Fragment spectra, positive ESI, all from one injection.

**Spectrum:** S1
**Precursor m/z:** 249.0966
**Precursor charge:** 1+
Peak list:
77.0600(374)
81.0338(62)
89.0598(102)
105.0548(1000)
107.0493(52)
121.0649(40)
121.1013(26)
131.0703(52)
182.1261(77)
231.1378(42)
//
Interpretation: Tentative composition C10H17O7+. RT 7.1 min.
Peaks: 77.0600 = C3H9O2+ (C7H8O5 lost); 81.0338 = C5H5O+ (C5H12O6 lost); 89.0598 = C4H9O2+ (C6H8O5 lost); 105.0548 = C4H9O3+ (C6H8O4 lost); 107.0493 = C7H7O+ (C3H10O6 lost); 131.0703 = C6H11O3+ (C4H6O4 lost)

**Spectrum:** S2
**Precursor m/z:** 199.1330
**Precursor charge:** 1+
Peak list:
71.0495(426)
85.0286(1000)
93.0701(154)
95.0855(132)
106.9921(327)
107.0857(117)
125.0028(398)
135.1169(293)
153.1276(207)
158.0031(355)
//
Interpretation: Likely formula C11H18O3 ([M+H]+, ion C11H19O3+). RT 7.1 min.
Peaks: 71.0495 = C4H7O+ (C7H12O2 lost); 85.0286 = C4H5O2+ (C7H14O lost); 93.0701 = C7H9+ (C4H10O3 lost); 95.0855 = C7H11+ (C4H8O3 lost); 107.0857 = C8H11+ (C3H8O3 lost); 153.1276 = C10H17O+ (CH2O2 lost)

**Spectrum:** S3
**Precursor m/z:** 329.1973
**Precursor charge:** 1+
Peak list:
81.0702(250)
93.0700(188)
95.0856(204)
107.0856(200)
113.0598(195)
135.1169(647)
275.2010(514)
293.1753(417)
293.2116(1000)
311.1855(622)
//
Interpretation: The ion is C17H29O6+. RT 8.0 min.
Peaks: 81.0702 = C6H9+; 93.0700 = C7H9+; 95.0856 = C7H11+; 107.0856 = C8H11+; 113.0598 = C6H9O2+; 293.1753 = C17H25O4+ (2 H2O lost); 311.1855 = C17H27O5+ (H2O lost)

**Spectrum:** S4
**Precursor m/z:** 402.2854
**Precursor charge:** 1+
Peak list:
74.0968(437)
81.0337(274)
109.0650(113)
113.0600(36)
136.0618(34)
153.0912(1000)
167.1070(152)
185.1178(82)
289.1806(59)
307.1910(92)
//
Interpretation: Ranked ion formulas (unconfirmed): C21H40NO6+, score 0.87. If C21H40NO6+: peaks explained: 307.1910 C18H27O4+, 289.1806 C18H25O3+, 185.1178 C10H17O3+, 167.1070 C10H15O2+, 153.0912 C9H13O2+, 109.0650 C7H9O+, 81.0337 C5H5O+, 74.0968 C4H12N+. RT 8.0 min.

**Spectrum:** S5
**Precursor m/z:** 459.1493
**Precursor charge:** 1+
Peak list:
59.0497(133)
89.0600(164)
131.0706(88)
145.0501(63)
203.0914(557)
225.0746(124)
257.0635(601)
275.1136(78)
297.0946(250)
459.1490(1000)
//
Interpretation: By mass alone: 145.0501 C6H9O4+, 131.0706 C6H11O3+, 89.0600 C4H9O2+, 59.0497 C3H7O+. Often a marker: 89.0600 (polyethylene glycol unit); isomers are possible. RT 7.3 min.

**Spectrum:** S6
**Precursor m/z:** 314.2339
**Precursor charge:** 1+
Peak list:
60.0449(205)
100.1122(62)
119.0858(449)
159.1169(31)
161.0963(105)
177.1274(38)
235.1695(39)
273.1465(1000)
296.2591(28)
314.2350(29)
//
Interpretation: By mass alone: 100.1122 C6H14N+, 60.0449 C2H6NO+. RT 7.2 min.

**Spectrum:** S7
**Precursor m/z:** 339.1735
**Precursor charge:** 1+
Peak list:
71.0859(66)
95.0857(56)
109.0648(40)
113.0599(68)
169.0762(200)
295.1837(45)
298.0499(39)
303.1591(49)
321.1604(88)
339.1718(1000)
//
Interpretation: Precursor loses CO2 to 295.1837. By mass alone: 113.0599 C6H9O2+, 109.0648 C7H9O+, 95.0857 C7H11+, 71.0859 C5H11+. RT 7.5 min.

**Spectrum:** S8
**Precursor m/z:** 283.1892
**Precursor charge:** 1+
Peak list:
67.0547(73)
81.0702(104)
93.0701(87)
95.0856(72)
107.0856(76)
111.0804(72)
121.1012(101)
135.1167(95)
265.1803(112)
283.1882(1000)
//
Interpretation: By mass alone: 111.0804 C7H11O+, 107.0856 C8H11+, 95.0856 C7H11+, 93.0701 C7H9+, 81.0702 C6H9+, 67.0547 C5H7+. RT 7.2 min.

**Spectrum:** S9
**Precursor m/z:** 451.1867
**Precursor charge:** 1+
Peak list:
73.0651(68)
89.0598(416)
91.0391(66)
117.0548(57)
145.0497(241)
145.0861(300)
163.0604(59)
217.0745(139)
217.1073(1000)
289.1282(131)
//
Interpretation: By mass alone: 163.0604 C6H11O5+, 145.0861 C7H13O3+, 145.0497 C6H9O4+, 117.0548 C5H9O3+, 91.0391 C3H7O3+, 89.0598 C4H9O2+, 73.0651 C4H9O+. Often a marker: 89.0598 (polyethylene glycol unit); isomers are possible. RT 7.8 min.

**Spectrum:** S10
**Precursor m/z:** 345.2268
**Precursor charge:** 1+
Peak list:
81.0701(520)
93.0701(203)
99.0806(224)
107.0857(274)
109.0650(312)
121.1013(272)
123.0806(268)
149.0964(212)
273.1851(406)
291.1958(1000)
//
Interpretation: Tentatively delta14-9-PhytoF, CCC(O)C=CC(O)C1CC(O)C(CCCCCCCC(=O)O)O1 or a related isomer (C18H32O6, [M+H]+). RT 7.2 min.
Ranked candidates for C18H32O6 [M+H]+: 0.11 delta14-9-PhytoF, CCC(O)C=CC(O)C1CC(O)C(CCCCCCCC(=O)O)O1; 0.05 delta14-10-PhytoF, CCC(O)C=CC1OC(C(O)CCCCCCCC(=O)O)CC1O; 0.05 FA 18:2+4O, CCC(O)C1CC(O)C(C=CC(O)CCCCCCCC(=O)O)O1; 0.79 none of these
Peaks: 81.0701 = C6H9+; 93.0701 = C7H9+; 99.0806 = C6H11O+; 107.0857 = C8H11+; 109.0650 = C7H9O+; 123.0806 = C8H11O+; 149.0964 = C10H13O+ (C8H20O5 lost); 273.1851 = C18H25O2+ (H8O4 lost); 291.1958 = C18H27O3+ (3 H2O lost)

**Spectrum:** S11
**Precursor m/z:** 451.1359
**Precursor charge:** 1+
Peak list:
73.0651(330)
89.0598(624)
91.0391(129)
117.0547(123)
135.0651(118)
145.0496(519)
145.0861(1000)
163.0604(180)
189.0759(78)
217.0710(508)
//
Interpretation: By mass alone: 163.0604 C6H11O5+, 145.0861 C7H13O3+, 145.0496 C6H9O4+, 117.0547 C5H9O3+, 91.0391 C3H7O3+, 89.0598 C4H9O2+, 73.0651 C4H9O+. Often a marker: 163.0604 (hexose oxonium), 89.0598 (polyethylene glycol unit); isomers are possible. Ranked ion formulas (unconfirmed): C20H23N2O10+, score 0.30. RT 8.0 min.

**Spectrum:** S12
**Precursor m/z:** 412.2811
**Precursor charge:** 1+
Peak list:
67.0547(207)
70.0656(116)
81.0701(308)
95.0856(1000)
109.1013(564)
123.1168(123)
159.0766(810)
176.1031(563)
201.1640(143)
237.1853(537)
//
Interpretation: Tentative composition C21H38N3O5+. RT 7.5 min.
Peaks: 67.0547 = C5H7+; 70.0656 = C4H8N+; 81.0701 = C6H9+; 95.0856 = C7H11+; 109.1013 = C8H13+; 123.1168 = C9H15+; 159.0766 = C6H11N2O3+; 176.1031 = C6H14N3O3+; 201.1640 = C15H21+; 237.1853 = C15H25O2+ (C6H13N3O3 lost)

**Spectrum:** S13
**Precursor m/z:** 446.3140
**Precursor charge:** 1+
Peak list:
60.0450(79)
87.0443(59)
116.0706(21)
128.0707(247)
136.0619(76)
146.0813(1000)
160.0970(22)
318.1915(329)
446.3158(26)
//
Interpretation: By mass alone: 146.0813 C6H12NO3+, 136.0619 C5H6N5+, 128.0707 C6H10NO2+, 87.0443 C4H7O2+, 60.0450 C2H6NO+. RT 7.5 min.

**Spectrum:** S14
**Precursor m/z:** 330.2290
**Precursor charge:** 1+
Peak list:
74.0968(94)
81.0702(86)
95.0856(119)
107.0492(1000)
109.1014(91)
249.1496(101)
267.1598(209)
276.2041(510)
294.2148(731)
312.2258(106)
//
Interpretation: By mass alone: 109.1014 C8H13+, 107.0492 C7H7O+, 95.0856 C7H11+, 81.0702 C6H9+, 74.0968 C4H12N+. RT 8.0 min.

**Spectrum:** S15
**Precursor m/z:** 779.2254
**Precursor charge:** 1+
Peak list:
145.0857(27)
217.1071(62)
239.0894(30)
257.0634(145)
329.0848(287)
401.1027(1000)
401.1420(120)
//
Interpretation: Tentative composition C30H44NaO22+. RT 6.9 min.
Ranked candidates for C15H22O11 [2M+Na]+: 0.30 CC(O)C(=O)OC(C)C(=O)OC(C)C(=O)OC(C)C(=O)OC(C)C(=O)O; 0.70 none of these
Peaks: 217.1071 = C10H17O5+; 257.0634 = C9H14NaO7+; 329.0848 = C12H18NaO9+; 401.1027 = C24H17O6+; 401.1420 = C16H26NaO10+

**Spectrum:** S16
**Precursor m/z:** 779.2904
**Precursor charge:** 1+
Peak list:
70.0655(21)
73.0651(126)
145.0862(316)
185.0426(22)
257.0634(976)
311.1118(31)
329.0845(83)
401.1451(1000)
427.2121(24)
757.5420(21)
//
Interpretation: By mass alone: 145.0862 C7H13O3+, 73.0651 C4H9O+. RT 6.9 min.

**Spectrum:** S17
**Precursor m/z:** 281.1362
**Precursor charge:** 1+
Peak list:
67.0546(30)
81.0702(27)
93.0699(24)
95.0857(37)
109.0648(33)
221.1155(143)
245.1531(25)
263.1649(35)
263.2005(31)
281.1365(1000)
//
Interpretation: Tentative composition C13H22NaO5+. RT 7.5 min.
Peaks: 67.0546 = C5H7+; 81.0702 = C6H9+; 93.0699 = C7H9+ (C6H13NaO5 lost); 95.0857 = C7H11+ (C6H11NaO5 lost); 109.0648 = C7H9O+ (C6H13NaO4 lost); 221.1155 = C11H18NaO3+ (C2H4O2 lost); 281.1365 = C13H22NaO5+ precursor

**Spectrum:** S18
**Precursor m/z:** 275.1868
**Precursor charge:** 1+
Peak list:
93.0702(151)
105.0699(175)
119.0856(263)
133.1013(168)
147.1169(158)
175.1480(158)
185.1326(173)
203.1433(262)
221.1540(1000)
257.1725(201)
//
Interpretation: Tentatively 7-hydroxytetradecanedioic acid, O=C(O)CCCCCCC(O)CCCCCC(=O)O or a related isomer (C14H26O5, [M+H]+). RT 7.1 min.
Ranked candidates for C14H26O5 [M+H]+: 0.20 7-hydroxytetradecanedioic acid, O=C(O)CCCCCCC(O)CCCCCC(=O)O; 0.06 3-hydroxytetradecanedioic acid, O=C(O)CCCCCCCCCCC(O)CC(=O)O; 0.05 5-hydroxytetradecanedioic acid, O=C(O)CCCCCCCCC(O)CCCC(=O)O; 0.69 none of these
Peaks: 93.0702 = C7H9+ (C7H18O5 lost); 105.0699 = C8H9+ (C6H18O5 lost); 119.0856 = C9H11+ (C5H16O5 lost); 147.1169 = C11H15+ (C3H12O5 lost); 175.1480 = C13H19+ (CH8O5 lost); 185.1326 = C14H17+ (H10O5 lost); 203.1433 = C14H19O+ (H8O4 lost); 221.1540 = C14H21O2+ (3 H2O lost)

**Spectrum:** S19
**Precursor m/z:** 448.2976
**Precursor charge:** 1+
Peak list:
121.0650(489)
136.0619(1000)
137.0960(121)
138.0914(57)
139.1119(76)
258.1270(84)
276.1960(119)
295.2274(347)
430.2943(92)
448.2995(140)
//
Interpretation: By mass alone: 139.1119 C9H15O+, 138.0914 C8H12NO+, 137.0960 C9H13O+, 136.0619 C5H6N5+, 121.0650 C8H9O+. Often a marker: 136.0619 (protonated adenine); isomers are possible. RT 7.3 min.

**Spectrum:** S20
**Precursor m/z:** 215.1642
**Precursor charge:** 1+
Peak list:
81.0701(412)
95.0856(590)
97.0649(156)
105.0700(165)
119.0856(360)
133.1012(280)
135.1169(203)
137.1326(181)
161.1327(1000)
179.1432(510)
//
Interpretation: Likely formula C12H22O3 ([M+H]+, ion C12H23O3+). RT 7.6 min.
Peaks: 81.0701 = C6H9+ (C6H14O3 lost); 95.0856 = C7H11+ (C5H12O3 lost); 97.0649 = C6H9O+ (C6H14O2 lost); 105.0700 = C8H9+ (C4H14O3 lost); 119.0856 = C9H11+ (C3H12O3 lost); 137.1326 = C10H17+ (C2H6O3 lost); 161.1327 = C12H17+ (3 H2O lost); 179.1432 = C12H19O+ (2 H2O lost)

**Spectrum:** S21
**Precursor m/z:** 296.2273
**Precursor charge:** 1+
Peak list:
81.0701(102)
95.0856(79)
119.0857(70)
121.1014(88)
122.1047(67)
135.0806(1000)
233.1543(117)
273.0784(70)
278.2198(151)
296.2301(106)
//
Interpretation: By mass alone: 95.0856 C7H11+, 81.0701 C6H9+. RT 7.8 min.

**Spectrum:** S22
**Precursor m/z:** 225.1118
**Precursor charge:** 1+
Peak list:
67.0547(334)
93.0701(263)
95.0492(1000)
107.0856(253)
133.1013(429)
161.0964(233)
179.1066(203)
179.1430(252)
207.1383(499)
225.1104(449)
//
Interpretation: Tentative composition C12H17O4+. This scan alone may not settle the call. RT 7.5 min.
Peaks: 67.0547 = C5H7+ (C7H10O4 lost); 93.0701 = C7H9+ (C5H8O4 lost); 95.0492 = C6H7O+ (C6H10O3 lost); 107.0856 = C8H11+ (C4H6O4 lost); 161.0964 = C11H13O+ (CH2O2 + H2O lost); 179.1066 = C11H15O2+ (CH2O2 lost); 225.1104 = C12H17O4+ precursor

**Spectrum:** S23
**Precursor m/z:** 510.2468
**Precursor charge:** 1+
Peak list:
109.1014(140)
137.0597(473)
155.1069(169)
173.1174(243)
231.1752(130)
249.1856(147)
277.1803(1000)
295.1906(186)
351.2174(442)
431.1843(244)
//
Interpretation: By mass alone: 173.1174 C9H17O3+, 155.1069 C9H15O2+, 109.1014 C8H13+. Ranked ion formulas (unconfirmed): C27H37NNaO7+, score 0.31. RT 7.5 min.

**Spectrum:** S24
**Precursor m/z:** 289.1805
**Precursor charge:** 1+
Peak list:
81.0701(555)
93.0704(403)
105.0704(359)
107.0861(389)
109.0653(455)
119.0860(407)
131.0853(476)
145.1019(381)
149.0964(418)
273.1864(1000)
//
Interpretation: The ion is C18H25O3+. RT 8.1 min.
Peaks: 81.0701 = C6H9+; 93.0704 = C7H9+ (C11H16O3 lost); 105.0704 = C8H9+ (C10H16O3 lost); 107.0861 = C8H11+ (C10H14O3 lost); 109.0653 = C7H9O+ (C11H16O2 lost); 119.0860 = C9H11+ (C9H14O3 lost); 131.0853 = C10H11+ (C8H14O3 lost); 145.1019 = C11H13+ (C7H12O3 lost); 149.0964 = C10H13O+ (C8H12O2 lost)

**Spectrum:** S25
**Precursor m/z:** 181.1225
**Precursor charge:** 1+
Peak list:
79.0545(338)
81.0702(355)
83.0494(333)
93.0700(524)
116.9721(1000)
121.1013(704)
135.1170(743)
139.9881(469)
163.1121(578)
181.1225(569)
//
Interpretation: The ion is C11H17O2+. RT 7.1 min.
Peaks: 79.0545 = C6H7+ (C5H10O2 lost); 81.0702 = C6H9+ (C5H8O2 lost); 83.0494 = C5H7O+ (C6H10O lost); 93.0700 = C7H9+ (C4H8O2 lost); 163.1121 = C11H15O+ (H2O lost); 181.1225 = C11H17O2+ precursor

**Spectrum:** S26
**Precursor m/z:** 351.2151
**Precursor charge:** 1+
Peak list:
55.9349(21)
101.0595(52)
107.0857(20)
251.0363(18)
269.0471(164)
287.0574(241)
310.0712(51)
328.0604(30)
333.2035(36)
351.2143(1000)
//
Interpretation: The ion is C18H32NaO5+. This ion alone may not settle the call. RT 7.4 min.

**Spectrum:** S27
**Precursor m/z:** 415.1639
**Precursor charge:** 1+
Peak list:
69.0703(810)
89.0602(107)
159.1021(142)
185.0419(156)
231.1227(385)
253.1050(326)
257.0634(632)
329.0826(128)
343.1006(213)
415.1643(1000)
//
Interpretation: By mass alone: 159.1021 C8H15O3+, 89.0602 C4H9O2+, 69.0703 C5H9+. RT 7.6 min.

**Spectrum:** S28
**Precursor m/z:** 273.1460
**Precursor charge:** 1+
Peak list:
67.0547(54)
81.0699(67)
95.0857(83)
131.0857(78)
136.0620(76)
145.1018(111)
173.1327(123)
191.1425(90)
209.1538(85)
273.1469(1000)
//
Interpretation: By mass alone: 173.1327 C13H17+, 145.1018 C11H13+, 136.0620 C5H6N5+, 131.0857 C10H11+, 95.0857 C7H11+, 81.0699 C6H9+, 67.0547 C5H7+. Often a marker: 136.0620 (protonated adenine); isomers are possible. RT 7.3 min.

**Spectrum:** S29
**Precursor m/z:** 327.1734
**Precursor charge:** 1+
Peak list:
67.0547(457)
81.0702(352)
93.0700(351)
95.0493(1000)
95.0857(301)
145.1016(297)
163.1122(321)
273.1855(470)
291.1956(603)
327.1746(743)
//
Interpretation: By mass alone: 163.1122 C11H15O+, 145.1016 C11H13+, 95.0857 C7H11+, 95.0493 C6H7O+, 93.0700 C7H9+, 81.0702 C6H9+, 67.0547 C5H7+. RT 7.1 min.

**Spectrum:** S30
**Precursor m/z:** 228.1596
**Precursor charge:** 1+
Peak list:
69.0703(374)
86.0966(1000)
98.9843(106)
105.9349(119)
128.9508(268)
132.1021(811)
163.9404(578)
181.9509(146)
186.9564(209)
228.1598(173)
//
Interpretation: Likely formula C12H21NO3 ([M+H]+, ion C12H22NO3+). RT 7.5 min.
Peaks: 69.0703 = C5H9+ (C7H13NO3 lost); 86.0966 = C5H12N+ (C7H10O3 lost); 132.1021 = C6H14NO2+ (C6H8O lost); 228.1598 = C12H22NO3+ precursor

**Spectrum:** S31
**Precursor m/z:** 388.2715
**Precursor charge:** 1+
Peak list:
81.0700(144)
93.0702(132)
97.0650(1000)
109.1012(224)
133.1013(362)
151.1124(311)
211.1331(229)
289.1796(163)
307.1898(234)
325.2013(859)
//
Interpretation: By mass alone: 151.1124 C10H15O+, 109.1012 C8H13+, 97.0650 C6H9O+, 93.0702 C7H9+, 81.0700 C6H9+. Ranked ion formulas (unconfirmed): C21H42NOS2+, score 0.09. RT 7.8 min.

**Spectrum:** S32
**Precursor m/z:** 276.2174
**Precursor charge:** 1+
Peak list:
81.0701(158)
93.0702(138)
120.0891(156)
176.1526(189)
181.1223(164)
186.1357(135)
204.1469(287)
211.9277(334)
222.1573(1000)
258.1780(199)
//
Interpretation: Tentative composition C14H30NO4+. This scan alone may not settle the call. Some main peaks are unassigned, so the spectrum may be mixed. RT 7.1 min.

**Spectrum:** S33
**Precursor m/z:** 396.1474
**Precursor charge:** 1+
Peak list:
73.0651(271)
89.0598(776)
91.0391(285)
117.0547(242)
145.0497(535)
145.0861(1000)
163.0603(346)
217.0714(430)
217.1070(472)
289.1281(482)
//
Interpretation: By mass alone: 163.0603 C6H11O5+, 145.0861 C7H13O3+, 145.0497 C6H9O4+, 117.0547 C5H9O3+, 91.0391 C3H7O3+, 89.0598 C4H9O2+, 73.0651 C4H9O+. Often a marker: 163.0603 (hexose oxonium), 89.0598 (polyethylene glycol unit); isomers are possible. RT 6.9 min.

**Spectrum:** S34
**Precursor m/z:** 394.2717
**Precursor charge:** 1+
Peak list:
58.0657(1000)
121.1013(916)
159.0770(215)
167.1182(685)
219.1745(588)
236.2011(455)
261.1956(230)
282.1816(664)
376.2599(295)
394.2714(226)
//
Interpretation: Tentative composition C21H36N3O4+. RT 7.3 min.
Peaks: 58.0657 = C3H8N+; 159.0770 = C6H11N2O3+; 167.1182 = C9H15N2O+; 219.1745 = C15H23O+ (C6H13N3O3 lost); 236.2011 = C15H26NO+ (C6H10N2O3 lost); 261.1956 = C16H25N2O+ (C5H11NO3 lost); 282.1816 = C14H24N3O3+ (C7H12O lost); 376.2599 = C21H34N3O3+ (H2O lost); 394.2714 = C21H36N3O4+ precursor

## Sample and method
MS platform: Q Exactive
Study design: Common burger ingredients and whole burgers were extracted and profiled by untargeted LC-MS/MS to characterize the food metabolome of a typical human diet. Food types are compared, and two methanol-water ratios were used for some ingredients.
Sample metadata: method: reverse phase C18, positive ESI, Q Exactive; extract: methanol-water 1:1; material: Pickles
Title: Burger ingredients common human diet
